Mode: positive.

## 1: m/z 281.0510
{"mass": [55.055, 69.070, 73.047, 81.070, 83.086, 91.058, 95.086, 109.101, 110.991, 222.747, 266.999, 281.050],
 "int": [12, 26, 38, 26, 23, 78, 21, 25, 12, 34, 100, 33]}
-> Likely siloxane background ion. Estimated probability 0.95. RT = 355 s

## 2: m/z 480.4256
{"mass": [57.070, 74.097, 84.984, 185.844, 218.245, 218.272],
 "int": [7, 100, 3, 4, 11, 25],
 "assignment": ["C4H9+", "", "", "", "", ""]}
-> Best ion formula, uncertain: C26H58NO6+. Likely class: Organooxygen compounds. This scan alone may not settle the call. Estimated probability 0.85. RT = 357 s

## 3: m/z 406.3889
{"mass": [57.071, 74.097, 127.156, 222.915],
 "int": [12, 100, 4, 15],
 "assignment": ["C4H9+", "C4H12N+", "", ""]}
-> Best ion formula, uncertain: C23H52NO4+. Estimated probability 0.64. RT = 363 s

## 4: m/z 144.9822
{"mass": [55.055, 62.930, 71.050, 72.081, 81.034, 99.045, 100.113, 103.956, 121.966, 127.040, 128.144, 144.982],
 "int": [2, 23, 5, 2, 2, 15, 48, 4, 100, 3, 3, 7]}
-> Likely inorganic or metal-containing ion. This scan alone may not settle the call. Estimated probability 0.78. RT = 363 s

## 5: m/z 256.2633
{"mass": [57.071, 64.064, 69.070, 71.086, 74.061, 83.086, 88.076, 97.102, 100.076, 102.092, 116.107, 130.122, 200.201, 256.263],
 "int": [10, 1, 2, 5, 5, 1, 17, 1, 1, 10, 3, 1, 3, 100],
 "assignment": ["C4H9+ (loss of C12H25NO)", "", "C5H9+ (loss of C11H25NO)", "C5H11+ (loss of C11H23NO)", "C3H8NO+ (loss of C13H26)", "C6H11+ (loss of C10H23NO)", "C4H10NO+ (loss of C12H24)", "C7H13+ (loss of C9H21NO)", "C5H10NO+ (loss of C11H24)", "C5H12NO+ (loss of C11H22)", "C6H14NO+ (loss of C10H20)", "C7H16NO+ (loss of C9H18)", "C12H26NO+ (loss of C4H8)", "C16H34NO+ precursor"]}
-> [M+H]+ of C16H33NO; probably Palmitamide, CCCCCCCCCCCCCCCC(N)=O or a near isomer. Likely class: Fatty Acyls. Estimated probability 0.88. RT = 365 s.
Structure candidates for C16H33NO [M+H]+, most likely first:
  Palmitamide, CCCCCCCCCCCCCCCC(N)=O: 0.88
  other: 0.12

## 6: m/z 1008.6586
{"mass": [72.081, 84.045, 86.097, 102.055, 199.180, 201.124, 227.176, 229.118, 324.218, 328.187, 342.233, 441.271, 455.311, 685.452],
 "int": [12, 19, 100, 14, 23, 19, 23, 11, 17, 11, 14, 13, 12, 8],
 "assignment": ["C4H10N+", "C4H6NO+", "C5H12N+", "C4H8NO2+", "C11H23N2O+", "C9H17N2O3+", "C12H23N2O2+", "C10H17N2O4+", "C18H30NO4+", "C15H26N3O5+", "", "", "", ""]}
-> Likely formula C51H89N7O13 ([M+H]+, ion C51H90N7O13+). Likely class: Peptidomimetics. Estimated probability 0.99. RT = 367 s.
Structure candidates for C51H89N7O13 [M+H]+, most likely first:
  Surfactin A, CC(C)CCCCCCCC1CC(=O)NC(CCC(=O)O)C(=O)NC(CC(C)C)C(=O)NC(CC(C)C)C(=O)NC(C(C)C)C(=O)NC(CC(=O)O)C(=O)NC(CC(C)C)C(=O)NC(CC(C)C)C(=O)O1: 0.30
  CCC(C)CCCCCCC1CC(=O)NC(CCC(=O)O)C(=O)NC(CC(C)C)C(=O)NC(CC(C)C)C(=O)NC(C(C)C)C(=O)NC(CC(=O)O)C(=O)NC(CC(C)C)C(=O)NC(C(C)CC)C(=O)O1: 0.16
  CCC(C)CCCCCCC1CC(=O)NC(CCC(=O)O)C(=O)NC(CC(C)C)C(=O)NC(CC(C)C)C(=O)NC(C(C)C)C(=O)NC(CC(=O)O)C(=O)NC(CC(C)C)C(=O)NC(CC(C)C)C(=O)O1: 0.16
  CCC(C)C1NC(=O)C(CC(C)C)NC(=O)C(CC(=O)O)NC(=O)C(C(C)C)NC(=O)C(CC(C)C)NC(=O)C(CC(C)C)NC(=O)C(CCC(=O)O)NC(=O)CC(CCCCCCCC(C)C)OC1=O: 0.13
  other: 0.25

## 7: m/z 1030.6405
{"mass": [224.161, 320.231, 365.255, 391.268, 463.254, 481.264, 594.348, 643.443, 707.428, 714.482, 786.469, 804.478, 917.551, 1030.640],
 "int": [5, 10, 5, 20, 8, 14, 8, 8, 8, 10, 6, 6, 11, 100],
 "assignment": ["", "C16H31N3NaO2+", "", "", "", "", "", "", "", "", "", "C41H66N5O11+", "C48H77N4O13+ (loss of C3H12N3Na)", "C51H89N7NaO13+ precursor"]}
-> Likely formula C51H89N7O13 ([M+Na]+, ion C51H89N7NaO13+). Estimated probability 0.97. RT = 367 s.
Structure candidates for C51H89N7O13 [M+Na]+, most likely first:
  Surfactin A, CC(C)CCCCCCCC1CC(=O)NC(CCC(=O)O)C(=O)NC(CC(C)C)C(=O)NC(CC(C)C)C(=O)NC(C(C)C)C(=O)NC(CC(=O)O)C(=O)NC(CC(C)C)C(=O)NC(CC(C)C)C(=O)O1: 0.17
  CCC(C)C1NC(=O)C(CC(C)C)NC(=O)C(CC(=O)O)NC(=O)C(C(C)C)NC(=O)C(CC(C)C)NC(=O)C(CC(C)C)NC(=O)C(CCC(=O)O)NC(=O)CC(CCCCCCCC(C)C)OC1=O: 0.08
  CCC(C)CCCCCCC1CC(=O)NC(CCC(=O)O)C(=O)NC(CC(C)C)C(=O)NC(CC(C)C)C(=O)NC(C(C)C)C(=O)NC(CC(=O)O)C(=O)NC(CC(C)C)C(=O)NC(CC(C)C)C(=O)O1: 0.08
  CCC(C)CCCCCCC1CC(=O)NC(CCC(=O)O)C(=O)NC(CC(C)C)C(=O)NC(CC(C)C)C(=O)NC(C(C)C)C(=O)NC(CC(=O)O)C(=O)NC(CC(C)C)C(=O)NC(C(C)CC)C(=O)O1: 0.06
  Gageostatin C, CCC(C)CC(C)CCCC=CC(=O)NC(CCC(=O)O)C(=O)NC(CC(C)C)C(=O)NC(CC(C)C)C(=O)NC(C(=O)NC(CC(=O)O)C(=O)NC(CC(C)C)C(=O)NC(CC(C)C)C(=O)O)C(C)C: 0.03
  other: 0.58

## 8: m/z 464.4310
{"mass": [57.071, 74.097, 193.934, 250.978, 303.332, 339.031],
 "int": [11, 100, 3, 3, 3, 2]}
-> Small ions: 74.097 C4H12N+, 57.071 C4H9+. No confident formula. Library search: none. RT = 369 s

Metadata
The study covers: Botrytis cinerea, Bacillus subtilis
Mass spectrometer: Q Exactive HF
Preparation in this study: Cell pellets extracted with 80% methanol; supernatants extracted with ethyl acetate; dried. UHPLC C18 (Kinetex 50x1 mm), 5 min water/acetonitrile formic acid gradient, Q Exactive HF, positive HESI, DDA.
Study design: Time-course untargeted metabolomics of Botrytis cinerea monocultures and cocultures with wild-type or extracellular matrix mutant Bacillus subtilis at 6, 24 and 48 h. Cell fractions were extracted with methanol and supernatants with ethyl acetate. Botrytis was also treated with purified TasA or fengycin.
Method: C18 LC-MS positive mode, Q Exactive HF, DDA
Project: Botrytis-Bacillus - Interaction
Accession: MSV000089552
